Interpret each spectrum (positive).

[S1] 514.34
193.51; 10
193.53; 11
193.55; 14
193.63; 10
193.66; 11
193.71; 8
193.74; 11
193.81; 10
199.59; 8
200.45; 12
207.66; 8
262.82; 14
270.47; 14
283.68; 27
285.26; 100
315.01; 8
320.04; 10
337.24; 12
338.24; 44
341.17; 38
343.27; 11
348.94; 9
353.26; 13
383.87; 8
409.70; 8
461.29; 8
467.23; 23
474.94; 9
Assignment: Ion formula probably C27H48NO8+. A better scan would help confirm this. Eluted at 9.1 min.

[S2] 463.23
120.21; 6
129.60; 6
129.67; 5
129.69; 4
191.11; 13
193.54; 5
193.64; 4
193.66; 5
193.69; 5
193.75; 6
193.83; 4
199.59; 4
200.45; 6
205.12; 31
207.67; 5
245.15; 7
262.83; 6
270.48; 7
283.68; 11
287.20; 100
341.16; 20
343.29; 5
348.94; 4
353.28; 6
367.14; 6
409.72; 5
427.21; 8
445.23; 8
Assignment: Ion formula probably C25H35O8+. A better scan would help confirm this. (p = 0.89). Eluted at 9.5 min.

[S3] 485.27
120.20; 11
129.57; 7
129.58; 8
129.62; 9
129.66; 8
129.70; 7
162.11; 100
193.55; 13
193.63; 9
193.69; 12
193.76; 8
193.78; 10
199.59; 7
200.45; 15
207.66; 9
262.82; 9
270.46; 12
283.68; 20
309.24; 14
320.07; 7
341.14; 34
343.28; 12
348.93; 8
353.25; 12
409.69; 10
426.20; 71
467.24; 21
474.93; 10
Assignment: Ion formula probably C27H42KO5+. Another ion of the same compound would help confirm this. Eluted at 9.2 min.

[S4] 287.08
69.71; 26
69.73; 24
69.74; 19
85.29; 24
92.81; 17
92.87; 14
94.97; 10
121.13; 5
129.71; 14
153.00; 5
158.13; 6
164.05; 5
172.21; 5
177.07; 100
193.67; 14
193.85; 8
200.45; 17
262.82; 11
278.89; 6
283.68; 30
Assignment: Ion formula probably C9H21O6P2+. A better scan would help confirm this. Eluted at 10.2 min.

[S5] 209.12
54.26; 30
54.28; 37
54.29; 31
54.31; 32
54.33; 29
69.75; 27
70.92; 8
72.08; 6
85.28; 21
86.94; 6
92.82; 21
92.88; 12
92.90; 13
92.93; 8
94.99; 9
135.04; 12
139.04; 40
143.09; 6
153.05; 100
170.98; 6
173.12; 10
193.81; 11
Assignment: Ion formula probably C12H17O3+. A better scan would help confirm this. Eluted at 9.6 min.

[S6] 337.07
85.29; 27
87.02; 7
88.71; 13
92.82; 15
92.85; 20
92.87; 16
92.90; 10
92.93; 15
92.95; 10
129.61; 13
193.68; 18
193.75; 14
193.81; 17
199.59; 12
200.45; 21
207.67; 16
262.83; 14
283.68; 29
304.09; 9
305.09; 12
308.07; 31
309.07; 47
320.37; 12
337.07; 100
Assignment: Ion formula probably C23H13OS+. A better scan would help confirm this. Eluted at 11.1 min.

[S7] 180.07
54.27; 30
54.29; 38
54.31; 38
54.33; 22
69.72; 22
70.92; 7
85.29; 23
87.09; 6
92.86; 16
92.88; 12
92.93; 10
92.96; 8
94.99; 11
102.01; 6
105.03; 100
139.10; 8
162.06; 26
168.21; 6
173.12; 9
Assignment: The ion is C9H10NO3+. A better scan would help confirm this. Eluted at 11.4 min.

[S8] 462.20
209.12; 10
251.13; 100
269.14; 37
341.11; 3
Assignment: Ion formula probably C20H32NO11+. A better scan would help confirm this. (p = 0.72). Eluted at 8.6 min.

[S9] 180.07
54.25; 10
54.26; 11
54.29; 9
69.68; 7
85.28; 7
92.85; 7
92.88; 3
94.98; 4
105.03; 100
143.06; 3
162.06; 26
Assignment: [M+H]+ of C9H9NO3, probably Hippuric acid, O=C(O)CNC(=O)c1ccccc1. Likely class: Benzene and substituted derivatives. A better scan would help confirm this. (p = 0.74). Eluted at 9.0 min.
Structure candidates for C9H9NO3 [M+H]+, most likely first: Hippuric acid, O=C(O)CNC(=O)c1ccccc1: 0.74; not listed: 0.26

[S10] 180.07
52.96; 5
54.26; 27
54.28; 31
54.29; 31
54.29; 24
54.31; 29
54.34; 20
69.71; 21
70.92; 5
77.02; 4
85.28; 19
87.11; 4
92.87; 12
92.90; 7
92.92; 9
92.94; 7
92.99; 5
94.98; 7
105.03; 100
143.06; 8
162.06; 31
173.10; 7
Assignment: The ion is C9H10NO3+. A better scan would help confirm this. Eluted at 10.6 min.

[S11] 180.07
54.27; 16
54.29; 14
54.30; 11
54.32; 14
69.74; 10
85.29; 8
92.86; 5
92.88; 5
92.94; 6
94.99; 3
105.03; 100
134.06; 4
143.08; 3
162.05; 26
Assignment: The ion is C9H10NO3+. A better scan would help confirm this. Eluted at 9.8 min.

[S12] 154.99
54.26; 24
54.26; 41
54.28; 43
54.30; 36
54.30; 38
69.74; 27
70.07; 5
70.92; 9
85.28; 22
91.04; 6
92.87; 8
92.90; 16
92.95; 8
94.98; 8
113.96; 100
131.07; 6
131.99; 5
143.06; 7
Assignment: Reads as inorganic or metal-containing ion. A better scan would help confirm this. (p = 0.73). Eluted at 11.6 min.

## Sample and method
Organism or sample type: Homo sapiens
MS platform: LTQ Orbitrap
Run details: material: urine; treatment: blueberry (Vaccinium corymbosum) supplement; method: positive ionization, DDA, LTQ Orbitrap; time: 24 h
Dataset: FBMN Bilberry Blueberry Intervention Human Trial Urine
